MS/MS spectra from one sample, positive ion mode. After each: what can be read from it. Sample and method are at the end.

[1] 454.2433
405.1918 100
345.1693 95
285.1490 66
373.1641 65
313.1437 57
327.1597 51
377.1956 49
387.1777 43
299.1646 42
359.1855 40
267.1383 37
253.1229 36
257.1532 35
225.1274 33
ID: C23H36NO8+; most likely C23H32O8 as [M+NH4]+. No structure assigned. Observed at 9.9 min.

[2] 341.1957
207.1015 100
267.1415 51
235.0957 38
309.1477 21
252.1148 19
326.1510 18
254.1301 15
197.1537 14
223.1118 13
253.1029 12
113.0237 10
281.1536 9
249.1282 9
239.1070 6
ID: Tentative composition C18H29O6+. This scan alone may not settle the call. Observed at 9.9 min.

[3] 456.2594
315.1586 100
407.2104 98
375.1810 92 C21H27O6+ (loss of C2H11NO2)
357.1697 73 C21H25O5+ (loss of C2H13NO3)
347.1851 68
329.1748 67 C20H25O4+ (loss of C3H13NO4)
297.1484 66
255.1382 64
269.1537 61
343.1542 60 C20H23O5+ (loss of C3H15NO3)
389.1947 56
283.1329 47
223.1127 41 C16H15O+
379.2124 41 C21H31O6+ (loss of C2H7NO2)
ID: C23H38NO8+; most likely C23H34O8 as [M+NH4]+. No structure assigned. Confidence 0.97. Observed at 10.0 min.

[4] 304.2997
304.2996 100 C21H38N+ (precursor)
91.0547 48 C7H7+
212.2371 28 C14H30N+ (loss of C7H8)
ID: Benzododecinium, CCCCCCCCCCCC[N+](C)(C)Cc1ccccc1 or a close isomer (C21H38N, [M]+). Likely class: Benzene and substituted derivatives. Confidence 0.97. Observed at 10.0 min.
Chance of each structure for C21H38N [M]+: Benzododecinium, CCCCCCCCCCCC[N+](C)(C)Cc1ccccc1 0.97; something else 0.03

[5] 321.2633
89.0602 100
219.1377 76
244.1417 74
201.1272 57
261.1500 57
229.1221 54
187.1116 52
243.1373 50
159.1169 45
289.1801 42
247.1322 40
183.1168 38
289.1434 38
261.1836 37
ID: Composition C17H37O5+; not identified further. This scan alone may not settle the call. Much of the strong signal is not assigned to this ion. Observed at 10.0 min.

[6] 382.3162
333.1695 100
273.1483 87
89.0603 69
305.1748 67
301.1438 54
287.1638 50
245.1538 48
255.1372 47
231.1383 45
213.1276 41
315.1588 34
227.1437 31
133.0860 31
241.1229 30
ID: Composition C19H44NO6+; not identified further. This scan alone may not settle the call. Much of the strong signal is not assigned to this ion. Observed at 10.0 min.

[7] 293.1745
237.1120 100 C13H17O4+ (loss of C4H8)
209.1171 48 C12H17O3+ (loss of C5H8O)
181.0495 38 C9H9O4+ (loss of C8H16)
153.0546 15 C8H9O3+ (loss of C9H16O)
219.1014 9 C13H15O3+ (loss of C4H10O)
111.0443 9 C6H7O2+ (loss of C11H18O2)
191.1066 9 C12H15O2+ (loss of C5H10O2)
195.1014 6 C11H15O3+ (loss of C6H10O)
163.0389 5 C9H7O3+ (loss of C8H18O)
293.1766 4 C17H25O4+ (precursor)
125.0599 3
135.0442 3
181.1220 3
139.0390 2
ID: C17H25O4+; most likely C17H24O4 as [M+H]+. No structure assigned. Confidence 0.84. Observed at 10.0 min.

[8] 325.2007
209.1171 100 C12H17O3+ (loss of C6H12O2)
237.1119 87 C13H17O4+ (loss of C5H12O)
269.1380 17
153.0545 9 C8H9O3+ (loss of C10H20O2)
293.1743 7
111.0443 6 C6H7O2+
191.1065 5 C12H15O2+ (loss of C6H14O3)
181.0494 5 C9H9O4+ (loss of C9H20O)
325.2007 4 C18H29O5+ (precursor)
181.1221 3
219.1013 3
115.0391 3
251.1274 3
163.1115 2
ID: C18H29O5+; most likely C18H28O5 as [M+H]+. No structure assigned. Confidence 0.84. Observed at 10.1 min.

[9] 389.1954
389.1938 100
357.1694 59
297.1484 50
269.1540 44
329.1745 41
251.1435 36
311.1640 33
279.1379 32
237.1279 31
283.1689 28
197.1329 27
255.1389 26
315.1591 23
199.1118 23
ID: Losses from the precursor: CH4O to 357.1694, C2H4O2 to 329.1745. Observed at 10.1 min.

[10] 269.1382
209.1175 100 C12H17O3+ (loss of C2H4O2)
237.1125 38 C13H17O4+ (loss of CH4O)
213.1122 23 C11H17O4+ (loss of C3H4O)
251.2016 19
181.0861 17 C10H13O3+ (loss of C4H8O2)
153.0548 16 C8H9O3+ (loss of C6H12O2)
209.0964 16
209.1335 14
183.1167 13
237.0904 12
251.1445 12
241.1228 11
223.1487 11
111.0443 11 C6H7O2+ (loss of C8H14O3)
ID: C14H21O5+; most likely C14H20O5 as [M+H]+. No structure assigned. Confidence 0.81. Observed at 10.1 min.

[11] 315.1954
187.1118 100 C13H15O+ (loss of C7H12O2)
315.1949 83 C20H27O3+ (precursor)
255.1379 21 C17H19O2+ (loss of C3H8O)
297.1844 16
269.1895 13
213.1272 13 C15H17O+ (loss of C5H10O2)
227.1432 12 C16H19O+ (loss of C4H8O2)
199.1118 12 C14H15O+ (loss of C6H12O2)
195.1169 10 C15H15+ (loss of C5H12O3)
223.1120 9
283.1324 9
241.1219 9
229.1951 9 C17H25+ (loss of C3H2O3)
209.1324 8 C16H17+ (loss of C4H10O3)
ID: Tentatively CC(C)c1ccc2c(c1)C(=O)CC1C(C)(C(=O)O)CCCC21C (C20H26O3, [M+H]+). Likely class: Prenol lipids. Confidence 0.51. Observed at 10.1 min.
Chance of each structure for C20H26O3 [M+H]+: CC(C)c1ccc2c(c1)C(=O)CC1C(C)(C(=O)O)CCCC21C 0.51; CC(C)c1ccc2c(c1)C(=O)CC1(C)C(C(=O)O)CCCC21C 0.08; CC(C)c1ccc2c(c1)C(=O)CC1C(C)(C)CCCC21C(=O)O 0.07; CC(C)c1ccc2c(c1)CC(=O)C1C(C)(C(=O)O)CCCC21C 0.06; something else 0.28

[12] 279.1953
279.1958 100 C17H27O3+ (precursor)
149.0234 11
219.1378 10 C14H19O2+ (loss of C3H8O)
219.1738 10
219.0567 8
247.1689 8
159.1169 8 C12H15+ (loss of C5H12O3)
145.1012 7 C11H13+ (loss of C6H14O3)
187.1117 6
123.1173 5 C9H15+ (loss of C8H12O3)
107.0860 5 C8H11+ (loss of C9H16O3)
247.1333 5
95.0861 5 C7H11+ (loss of C10H16O3)
261.1852 5 C17H25O2+ (loss of H2O)
ID: C17H27O3+; most likely C17H26O3 as [M+H]+. No structure assigned. Confidence 0.84. Observed at 10.2 min.

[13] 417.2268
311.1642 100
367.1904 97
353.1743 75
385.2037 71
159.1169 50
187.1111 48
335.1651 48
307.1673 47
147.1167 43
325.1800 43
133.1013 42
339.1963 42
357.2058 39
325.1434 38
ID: Fragments with one fitting formula: 159.1169 C12H15+, 147.1167 C11H15+, 133.1013 C10H13+. Observed at 10.2 min.

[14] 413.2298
115.0756 100 C6H11O2+
413.2316 19 C23H34NaO5+ (precursor)
372.1640 17
381.2106 16
353.1716 15
95.0860 13 C7H11+
121.1014 13 C9H13+
133.1012 12 C10H13+
173.0962 12 C12H13O+
135.0799 12 C9H11O+
197.1315 12
145.1007 11 C11H13+
381.1651 11
107.0853 11 C8H11+
ID: Tentative composition C23H34NaO5+. Confidence 0.72. Observed at 10.2 min.

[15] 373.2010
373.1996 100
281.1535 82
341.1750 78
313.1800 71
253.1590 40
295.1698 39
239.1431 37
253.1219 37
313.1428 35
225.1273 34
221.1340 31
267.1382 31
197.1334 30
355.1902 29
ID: Losses from the precursor: CH4O to 341.1750, C2H4O2 to 313.1800. Observed at 10.2 min.

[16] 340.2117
235.0964 100
207.1015 61 C12H15O3+ (loss of C6H15NO2)
267.1227 53 C14H19O5+ (loss of C4H11N)
115.0390 7 C5H7O3+
189.0912 4
179.1069 4
93.0706 3
305.2453 3
133.1012 3
95.0858 3
287.2370 3
107.0858 3
147.1167 2
135.1168 2
ID: Tentative composition C18H30NO5+. Confidence 0.51. Observed at 10.2 min.

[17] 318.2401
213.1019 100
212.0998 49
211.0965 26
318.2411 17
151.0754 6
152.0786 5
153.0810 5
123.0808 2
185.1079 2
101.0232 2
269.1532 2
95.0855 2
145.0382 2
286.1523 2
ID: Composition C18H33NNaO2+; not identified further. This ion alone may not settle the call. Much of the strong signal is not assigned to this ion. Observed at 10.3 min.

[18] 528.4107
89.0603 100 C4H9O2+
133.0862 63 C6H13O3+
177.1125 21 C8H17O4+
85.1018 19 C6H13+
119.0858 18 C9H11+
95.0863 13 C7H11+
387.1820 13
107.0860 12 C8H11+
133.1015 12 C10H13+
447.1959 12
121.1017 11 C9H13+
81.0707 11 C6H9+
149.0964 11 C10H13O+
173.1328 10 C13H17+
ID: Tentative composition C26H58NO9+. Confidence 0.64. Observed at 10.3 min.
Chance of each structure for C26H54O9 [M+NH4]+: CCCCCCCCCCOCCOCCOCCOCCOCCOCCOCCOCCO 0.38; something else 0.62

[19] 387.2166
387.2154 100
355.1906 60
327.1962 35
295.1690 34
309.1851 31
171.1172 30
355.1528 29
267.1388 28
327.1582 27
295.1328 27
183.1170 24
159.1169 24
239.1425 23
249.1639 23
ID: Losses from the precursor: C2H4O2 to 327.1962. Fragments with one fitting formula: 171.1172 C13H15+, 159.1169 C12H15+. Observed at 10.3 min.

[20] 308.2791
89.0603 100
151.0966 72 C6H15O4+ (loss of C10H23N)
133.0861 30
85.1018 23 C6H13+
291.2530 22 C16H35O4+ (loss of NH3)
107.0707 6 C4H11O3+
229.2162 2
83.0862 2
99.1172 1
ID: Tentatively 2-[2-(2-decoxyethoxy)ethoxy]ethanol, CCCCCCCCCCOCCOCCOCCO or a related isomer (C16H34O4, [M+NH4]+). Likely class: Organooxygen compounds. Confidence 0.56. Observed at 10.4 min.
Chance of each structure for C16H34O4 [M+NH4]+: 2-[2-(2-decoxyethoxy)ethoxy]ethanol, CCCCCCCCCCOCCOCCOCCO 0.56; 2-[2-[2-(8-methylnonoxy)ethoxy]ethoxy]ethanol, CC(C)CCCCCCCOCCOCCOCCO 0.11; something else 0.33

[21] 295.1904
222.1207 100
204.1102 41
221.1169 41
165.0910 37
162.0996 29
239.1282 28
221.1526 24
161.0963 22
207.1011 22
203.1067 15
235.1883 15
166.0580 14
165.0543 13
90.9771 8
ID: C17H27O4+; most likely C17H26O4 as [M+H]+. No structure assigned. Observed at 10.4 min.

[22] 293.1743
293.1747 100 C17H25O4+ (precursor)
237.1121 53 C13H17O4+ (loss of C4H8)
209.1171 17 C12H17O3+ (loss of C5H8O)
181.0496 13 C9H9O4+ (loss of C8H16)
234.1934 11
191.1067 8 C12H15O2+ (loss of C5H10O2)
251.1272 7
219.1017 6 C13H15O3+ (loss of C4H10O)
153.0546 5 C8H9O3+ (loss of C9H16O)
163.1117 4 C11H15O+ (loss of C6H10O3)
173.0960 4 C12H13O+ (loss of C5H12O3)
111.0444 4 C6H7O2+ (loss of C11H18O2)
149.1326 3 C11H17+ (loss of C6H8O4)
107.0859 3 C8H11+ (loss of C9H14O4)
ID: C17H25O4+; most likely C17H24O4 as [M+H]+. No structure assigned. Confidence 0.79. Observed at 10.4 min.

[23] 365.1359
143.1067 100 C8H15O2+
144.1101 76
365.1358 64 C20H22NaO5+ (precursor)
243.0991 3
119.0856 1
101.0600 1
245.1547 1
185.1326 1
171.1168 1
109.1015 1
95.0859 1
157.1011 1
ID: C20H22NaO5+; most likely C20H22O5 as [M+Na]+. No structure assigned. This scan alone may not settle the call. Confidence 0.84. Observed at 10.4 min.

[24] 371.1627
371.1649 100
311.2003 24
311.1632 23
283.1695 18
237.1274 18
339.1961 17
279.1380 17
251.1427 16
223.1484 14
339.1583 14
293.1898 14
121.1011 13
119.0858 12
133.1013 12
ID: Reads as siloxane background ion. This scan alone may not settle the call. Confidence 0.93. Observed at 10.5 min.

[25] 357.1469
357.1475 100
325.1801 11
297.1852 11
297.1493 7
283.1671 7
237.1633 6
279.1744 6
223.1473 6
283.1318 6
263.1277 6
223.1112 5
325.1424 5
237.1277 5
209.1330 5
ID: Unknown. Observed at 10.5 min.

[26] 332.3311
332.3311 100 C23H42N+ (precursor)
91.0547 47 C7H7+
240.2685 26 C16H34N+ (loss of C7H8)
233.2262 9 C17H29+ (loss of C6H13N)
276.1288 9
95.0861 8 C7H11+
121.1016 7 C9H13+
83.0861 6 C6H11+
135.1169 6 C10H15+ (loss of C13H27N)
109.1017 6 C8H13+
93.0703 4 C7H9+
296.2587 4
81.0705 4 C6H9+
157.0859 4
ID: [M]+ of C23H42N; probably Benzyl-dimethyl-tetradecylammonium, CCCCCCCCCCCCCC[N+](C)(C)Cc1ccccc1 or a near isomer. Confidence 0.78. Observed at 10.5 min.
Chance of each structure for C23H42N [M]+: Benzyl-dimethyl-tetradecylammonium, CCCCCCCCCCCCCC[N+](C)(C)Cc1ccccc1 0.78; something else 0.22

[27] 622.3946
237.1120 100 C13H17O4+
293.1749 70 C17H25O4+
209.1169 25 C12H17O3+
181.0495 9 C9H9O4+
184.0728 6
109.1015 6 C8H13+
191.1068 5 C12H15O2+
105.0705 5 C8H9+
481.4630 5
173.0969 4 C12H13O+
123.0808 4 C8H11O+
95.0864 4 C7H11+
135.0812 4
153.0541 4
ID: Tentative composition C34H56NO9+. Confidence 0.55. Observed at 10.6 min.

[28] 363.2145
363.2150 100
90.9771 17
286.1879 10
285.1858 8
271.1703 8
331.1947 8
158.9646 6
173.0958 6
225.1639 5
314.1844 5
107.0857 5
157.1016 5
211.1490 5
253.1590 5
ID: Fragments with one fitting formula: 157.1016 C12H13+, 107.0857 C8H11+. Observed at 10.6 min.

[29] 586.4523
89.0603 100 C4H9O2+
133.0861 54 C6H13O3+
85.1018 19 C6H13+
177.1121 16 C8H17O4+
117.0914 7 C6H13O2+
243.2317 7 C15H31O2+
87.0445 6 C4H7O2+
569.4250 5
283.2635 5 C18H35O2+
287.2590 4 C17H35O3+
97.1017 4
415.2543 4
221.1384 4
155.1801 3
ID: Tentatively CCCCCCCCCCCOCCOCCOCCOCCOCCOCCOCCOCCOCCO or a related isomer (C29H60O10, [M+NH4]+). Likely class: Organooxygen compounds. Confidence 0.69. Observed at 10.6 min.
Chance of each structure for C29H60O10 [M+NH4]+: CCCCCCCCCCCOCCOCCOCCOCCOCCOCCOCCOCCOCCO 0.69; something else 0.31

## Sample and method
Source given for the study: environmental samples
MS platform: Q Exactive
Setting: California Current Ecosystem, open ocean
Extract: solid-phase extraction, PPL cartridge
Material: seawater dissolved organic matter
Data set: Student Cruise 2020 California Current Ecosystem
Tags: DOM, Ocean, CCE
